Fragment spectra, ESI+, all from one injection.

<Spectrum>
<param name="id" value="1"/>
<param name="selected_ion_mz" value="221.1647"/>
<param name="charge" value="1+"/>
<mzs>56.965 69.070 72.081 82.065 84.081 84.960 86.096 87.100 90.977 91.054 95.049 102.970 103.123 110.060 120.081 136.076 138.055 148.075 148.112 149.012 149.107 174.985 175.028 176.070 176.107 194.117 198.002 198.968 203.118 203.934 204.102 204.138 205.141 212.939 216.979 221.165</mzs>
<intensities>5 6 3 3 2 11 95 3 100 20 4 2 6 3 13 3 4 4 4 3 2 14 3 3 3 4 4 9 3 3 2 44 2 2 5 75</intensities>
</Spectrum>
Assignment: Ion C13H21N2O+, likely [M+H]+ of C13H20N2O; structure open. It comes off at 110 s.
Structure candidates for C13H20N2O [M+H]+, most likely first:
22% N-(5-aminopentyl)-2-phenylacetamide, NCCCCCNC(=O)Cc1ccccc1 (in silico)
78% something else
Annotated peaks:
m/z 69.070 C5H9+ (C8H12N2O lost)
m/z 86.096 C5H12N+ (C8H9NO lost)
m/z 91.054 C7H7+ (C6H14N2O lost)
m/z 95.049 C6H7O+ (C7H14N2 lost)
m/z 103.123 C5H15N2+ (C8H6O lost)
m/z 120.081 C8H10N+ (C5H11NO lost)
m/z 148.075 C9H10NO+ (C4H11N lost)
m/z 204.138 C13H18NO+ (NH3 lost)
m/z 221.165 precursor

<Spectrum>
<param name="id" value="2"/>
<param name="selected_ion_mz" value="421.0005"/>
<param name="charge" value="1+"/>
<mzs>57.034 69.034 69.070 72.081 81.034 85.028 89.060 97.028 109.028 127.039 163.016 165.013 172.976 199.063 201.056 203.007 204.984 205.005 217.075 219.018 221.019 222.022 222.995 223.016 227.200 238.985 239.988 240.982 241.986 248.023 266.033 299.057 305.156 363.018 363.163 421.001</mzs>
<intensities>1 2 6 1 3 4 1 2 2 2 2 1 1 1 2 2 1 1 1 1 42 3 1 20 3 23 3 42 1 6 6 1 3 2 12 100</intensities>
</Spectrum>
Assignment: Low-mass fragments fit 127.039 C6H7O3+, 85.028 C4H5O2+, 81.034 C5H5O+, 69.070 C5H9+. No formula scored well. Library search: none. It comes off at 131 s.

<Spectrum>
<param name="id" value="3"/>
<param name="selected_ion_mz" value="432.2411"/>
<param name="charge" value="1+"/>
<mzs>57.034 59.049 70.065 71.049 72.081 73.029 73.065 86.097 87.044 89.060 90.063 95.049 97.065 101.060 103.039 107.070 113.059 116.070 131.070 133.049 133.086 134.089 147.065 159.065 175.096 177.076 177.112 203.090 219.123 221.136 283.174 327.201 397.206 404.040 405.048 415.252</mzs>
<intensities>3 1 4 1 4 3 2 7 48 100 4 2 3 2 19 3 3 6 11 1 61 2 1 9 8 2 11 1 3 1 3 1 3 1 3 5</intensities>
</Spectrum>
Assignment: Tentative composition C17H38NO11+. It comes off at 134 s.
Structure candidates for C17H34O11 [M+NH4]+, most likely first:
49% O=C(O)OCCOCCOCCOCCOCCOCCOCCOCCO
51% something else
Annotated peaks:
m/z 87.044 C4H7O2+
m/z 89.060 C4H9O2+
m/z 103.039 C4H7O3+
m/z 131.070 C6H11O3+
m/z 159.065 C7H11O4+
m/z 175.096 C8H15O4+
m/z 177.112 C8H17O4+

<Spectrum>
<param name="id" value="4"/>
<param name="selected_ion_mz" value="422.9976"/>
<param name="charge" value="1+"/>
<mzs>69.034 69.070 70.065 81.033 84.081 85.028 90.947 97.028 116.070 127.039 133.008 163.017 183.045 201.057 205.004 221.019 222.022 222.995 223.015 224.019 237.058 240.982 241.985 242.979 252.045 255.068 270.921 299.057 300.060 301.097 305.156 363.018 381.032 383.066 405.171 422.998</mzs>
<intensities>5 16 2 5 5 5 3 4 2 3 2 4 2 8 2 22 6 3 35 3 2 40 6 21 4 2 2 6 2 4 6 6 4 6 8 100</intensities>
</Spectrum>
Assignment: Low-mass fragments fit 127.039 C6H7O3+, 97.028 C5H5O2+, 85.028 C4H5O2+, 84.081 C5H10N+, 81.033 C5H5O+, 70.065 C4H8N+, 69.070 C5H9+, 69.034 C4H5O+. No formula scored well. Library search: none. It comes off at 130 s.

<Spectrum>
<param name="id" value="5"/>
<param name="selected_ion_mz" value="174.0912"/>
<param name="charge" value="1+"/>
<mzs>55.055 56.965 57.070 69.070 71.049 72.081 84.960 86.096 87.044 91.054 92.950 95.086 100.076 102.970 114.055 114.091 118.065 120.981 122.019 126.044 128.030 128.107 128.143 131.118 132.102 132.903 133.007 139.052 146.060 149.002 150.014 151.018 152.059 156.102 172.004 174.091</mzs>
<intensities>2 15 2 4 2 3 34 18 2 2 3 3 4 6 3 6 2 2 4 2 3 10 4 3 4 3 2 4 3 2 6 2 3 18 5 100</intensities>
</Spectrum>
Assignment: Tentative composition C11H12NO+. This ion alone may not settle the call. It comes off at 136 s.

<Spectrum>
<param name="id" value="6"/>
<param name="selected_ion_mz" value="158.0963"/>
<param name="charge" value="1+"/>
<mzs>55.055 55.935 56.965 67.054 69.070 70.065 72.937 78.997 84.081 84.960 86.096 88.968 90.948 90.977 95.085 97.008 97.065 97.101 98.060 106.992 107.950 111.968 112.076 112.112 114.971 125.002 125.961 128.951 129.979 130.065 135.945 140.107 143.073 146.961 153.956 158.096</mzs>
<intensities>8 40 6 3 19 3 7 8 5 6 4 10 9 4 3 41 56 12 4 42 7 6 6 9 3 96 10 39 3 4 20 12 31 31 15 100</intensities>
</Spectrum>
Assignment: Tentative composition C11H12N+. May be an in-source fragment. Much of the strong signal is not assigned to this ion. It comes off at 110 s.

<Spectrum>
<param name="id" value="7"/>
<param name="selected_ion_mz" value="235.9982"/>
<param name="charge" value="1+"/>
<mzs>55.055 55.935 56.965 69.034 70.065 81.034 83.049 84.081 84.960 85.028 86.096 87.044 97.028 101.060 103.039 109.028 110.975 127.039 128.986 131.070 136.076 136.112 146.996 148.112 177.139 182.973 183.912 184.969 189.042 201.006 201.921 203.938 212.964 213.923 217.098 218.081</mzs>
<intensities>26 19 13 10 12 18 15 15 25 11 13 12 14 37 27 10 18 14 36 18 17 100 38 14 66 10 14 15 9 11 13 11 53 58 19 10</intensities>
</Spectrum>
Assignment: Reads as inorganic or metal-containing ion. A better scan would help confirm this. It comes off at 131 s.

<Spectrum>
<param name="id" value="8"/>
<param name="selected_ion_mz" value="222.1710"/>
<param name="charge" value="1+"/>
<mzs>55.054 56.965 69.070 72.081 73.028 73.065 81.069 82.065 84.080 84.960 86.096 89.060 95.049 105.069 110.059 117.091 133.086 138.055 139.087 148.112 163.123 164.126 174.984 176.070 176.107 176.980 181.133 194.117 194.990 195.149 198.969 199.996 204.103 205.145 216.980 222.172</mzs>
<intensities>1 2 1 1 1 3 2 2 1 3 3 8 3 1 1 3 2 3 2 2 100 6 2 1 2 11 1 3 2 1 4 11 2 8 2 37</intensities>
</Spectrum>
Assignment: Tentative composition C11H20N5+. It comes off at 120 s.
Annotated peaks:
m/z 163.123 C10H15N2+ (CH5N3 lost)
m/z 205.145 C11H17N4+ (NH3 lost)
m/z 222.172 precursor

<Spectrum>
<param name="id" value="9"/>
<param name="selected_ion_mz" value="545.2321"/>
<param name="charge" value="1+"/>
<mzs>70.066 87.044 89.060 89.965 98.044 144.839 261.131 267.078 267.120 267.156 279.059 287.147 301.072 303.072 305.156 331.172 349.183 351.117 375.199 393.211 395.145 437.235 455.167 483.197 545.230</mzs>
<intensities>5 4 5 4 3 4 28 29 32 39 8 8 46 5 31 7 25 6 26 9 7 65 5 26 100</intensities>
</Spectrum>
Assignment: Low-mass fragments fit 89.060 C4H9O2+, 87.044 C4H7O2+, 70.066 C4H8N+. No formula scored well. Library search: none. It comes off at 133 s.

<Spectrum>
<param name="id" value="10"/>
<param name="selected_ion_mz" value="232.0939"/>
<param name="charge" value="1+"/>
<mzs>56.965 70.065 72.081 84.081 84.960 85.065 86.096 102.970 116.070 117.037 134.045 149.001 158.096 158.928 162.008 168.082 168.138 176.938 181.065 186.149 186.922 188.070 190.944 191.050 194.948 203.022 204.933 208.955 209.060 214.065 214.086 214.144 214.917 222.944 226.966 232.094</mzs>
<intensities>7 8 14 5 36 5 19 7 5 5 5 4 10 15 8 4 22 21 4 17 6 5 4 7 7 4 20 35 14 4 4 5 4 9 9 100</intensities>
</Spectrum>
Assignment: Composition C11H15NNaO3+; not identified further. This ion alone may not settle the call. Much of the strong signal is not assigned to this ion. It comes off at 142 s.

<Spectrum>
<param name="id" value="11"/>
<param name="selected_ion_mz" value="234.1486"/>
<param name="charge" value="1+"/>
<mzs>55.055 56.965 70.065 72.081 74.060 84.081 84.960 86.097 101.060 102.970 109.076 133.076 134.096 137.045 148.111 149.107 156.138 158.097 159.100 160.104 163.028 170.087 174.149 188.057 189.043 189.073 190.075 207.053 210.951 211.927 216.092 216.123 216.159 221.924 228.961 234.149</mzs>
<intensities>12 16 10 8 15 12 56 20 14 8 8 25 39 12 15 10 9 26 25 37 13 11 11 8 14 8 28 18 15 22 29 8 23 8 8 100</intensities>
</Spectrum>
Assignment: Tentative composition C14H20NO2+. It comes off at 109 s.

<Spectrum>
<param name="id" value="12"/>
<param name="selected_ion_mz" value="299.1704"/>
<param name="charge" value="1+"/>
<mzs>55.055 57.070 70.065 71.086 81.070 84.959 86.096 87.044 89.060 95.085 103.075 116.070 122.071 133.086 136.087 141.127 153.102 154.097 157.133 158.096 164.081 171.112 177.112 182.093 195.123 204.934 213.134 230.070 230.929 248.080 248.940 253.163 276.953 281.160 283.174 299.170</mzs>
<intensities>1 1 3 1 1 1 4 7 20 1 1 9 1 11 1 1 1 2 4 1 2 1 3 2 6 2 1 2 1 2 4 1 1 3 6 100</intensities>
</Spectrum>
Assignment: Precursor loses H2O to 281.160. Tentative formulas, best first: C13H23N4O4+ 0.77. If right, neutral C13H22N4O4, [M+H]+. Assuming C13H23N4O4+: peaks explained: 281.160 C13H21N4O3+, 213.134 C9H17N4O2+, 182.093 C8H12N3O2+, 177.112 C8H17O4+, 171.112 C8H15N2O2+, 164.081 C8H10N3O+, 158.096 C11H12N+, 157.133 C8H17N2O+, 154.097 C7H12N3O+, 153.102 C8H13N2O+, 141.127 C9H17O+, 136.087 C7H10N3+, 122.071 C6H8N3+, 116.070 C5H10NO2+, 103.075 C5H11O2+, 95.085 C7H11+, 89.060 C4H9O2+, 87.044 C4H7O2+, 86.096 C5H12N+, 81.070 C6H9+, 71.086 C5H11+, 70.065 C4H8N+, 57.070 C4H9+, 55.055 C4H7+. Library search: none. It comes off at 115 s.

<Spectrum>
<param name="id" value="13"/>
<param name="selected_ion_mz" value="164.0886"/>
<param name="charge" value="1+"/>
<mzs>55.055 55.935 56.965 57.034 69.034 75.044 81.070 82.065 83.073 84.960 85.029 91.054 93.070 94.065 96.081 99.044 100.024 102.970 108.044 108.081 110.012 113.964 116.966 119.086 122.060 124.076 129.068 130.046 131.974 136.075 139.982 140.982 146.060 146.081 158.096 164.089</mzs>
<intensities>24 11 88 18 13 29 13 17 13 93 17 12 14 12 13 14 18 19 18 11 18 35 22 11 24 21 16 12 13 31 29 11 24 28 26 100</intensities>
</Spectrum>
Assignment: No formula scored well. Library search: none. It comes off at 114 s.

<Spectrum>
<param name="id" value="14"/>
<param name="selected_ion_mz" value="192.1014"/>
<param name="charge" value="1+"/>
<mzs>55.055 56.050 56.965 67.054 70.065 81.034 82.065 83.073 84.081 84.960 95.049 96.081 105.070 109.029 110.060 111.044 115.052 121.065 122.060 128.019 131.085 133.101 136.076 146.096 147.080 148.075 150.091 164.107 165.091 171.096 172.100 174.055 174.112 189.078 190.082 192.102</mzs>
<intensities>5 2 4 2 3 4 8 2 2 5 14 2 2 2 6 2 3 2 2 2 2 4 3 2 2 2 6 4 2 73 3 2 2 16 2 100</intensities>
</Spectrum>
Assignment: Tentative composition C11H14NO2+. It comes off at 141 s.

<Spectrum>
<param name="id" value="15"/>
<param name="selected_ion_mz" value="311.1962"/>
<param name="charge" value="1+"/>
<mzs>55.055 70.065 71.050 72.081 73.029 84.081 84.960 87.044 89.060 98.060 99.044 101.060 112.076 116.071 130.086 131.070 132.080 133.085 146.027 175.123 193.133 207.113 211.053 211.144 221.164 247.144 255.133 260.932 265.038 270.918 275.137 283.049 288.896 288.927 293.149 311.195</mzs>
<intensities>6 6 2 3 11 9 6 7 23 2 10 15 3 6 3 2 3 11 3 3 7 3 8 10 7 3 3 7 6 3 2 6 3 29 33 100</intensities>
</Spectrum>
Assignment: Tentative composition C16H27N2O4+. A better scan would help confirm this. It comes off at 116 s.
Annotated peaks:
m/z 55.055 C4H7+
m/z 70.065 C4H8N+
m/z 71.050 C4H7O+
m/z 72.081 C4H10N+
m/z 73.029 C3H5O2+
m/z 84.081 C5H10N+
m/z 87.044 C4H7O2+
m/z 98.060 C5H8NO+
m/z 99.044 C5H7O2+
m/z 101.060 C5H9O2+
m/z 112.076 C6H10NO+ (C10H17NO3 lost)
m/z 116.071 C5H10NO2+ (C11H17NO2 lost)
m/z 130.086 C6H12NO2+ (C10H15NO2 lost)
m/z 131.070 C6H11O3+ (C10H16N2O lost)
m/z 132.080 C9H10N+ (C7H17NO4 lost)
m/z 175.123 C11H15N2+ (C5H12O4 lost)
m/z 193.133 C11H17N2O+ (C5H10O3 lost)
m/z 207.113 C11H15N2O2+ (C5H12O2 lost)
m/z 211.144 C11H19N2O2+ (C5H8O2 lost)
m/z 221.164 C13H21N2O+ (C3H6O3 lost)
m/z 247.144 C14H19N2O2+ (C2H8O2 lost)
m/z 255.133 C12H19N2O4+ (C4H8 lost)
m/z 311.195 precursor

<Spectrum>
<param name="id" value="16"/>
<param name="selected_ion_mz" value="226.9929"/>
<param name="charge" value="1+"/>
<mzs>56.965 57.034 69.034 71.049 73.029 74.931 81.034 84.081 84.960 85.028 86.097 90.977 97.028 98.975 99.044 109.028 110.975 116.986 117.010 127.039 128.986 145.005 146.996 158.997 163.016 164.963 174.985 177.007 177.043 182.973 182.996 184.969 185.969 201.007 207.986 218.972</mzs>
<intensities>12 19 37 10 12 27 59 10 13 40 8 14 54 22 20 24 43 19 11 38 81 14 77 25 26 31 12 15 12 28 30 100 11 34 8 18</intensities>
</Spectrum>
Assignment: No formula scored well. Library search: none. It comes off at 128 s.

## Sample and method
Organism: Homo sapiens
Mass spectrometer: Q Exactive
Study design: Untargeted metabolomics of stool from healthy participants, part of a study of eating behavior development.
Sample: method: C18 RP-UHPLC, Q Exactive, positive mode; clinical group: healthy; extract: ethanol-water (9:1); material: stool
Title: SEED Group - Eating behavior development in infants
Tags: Metabolomics
Accession: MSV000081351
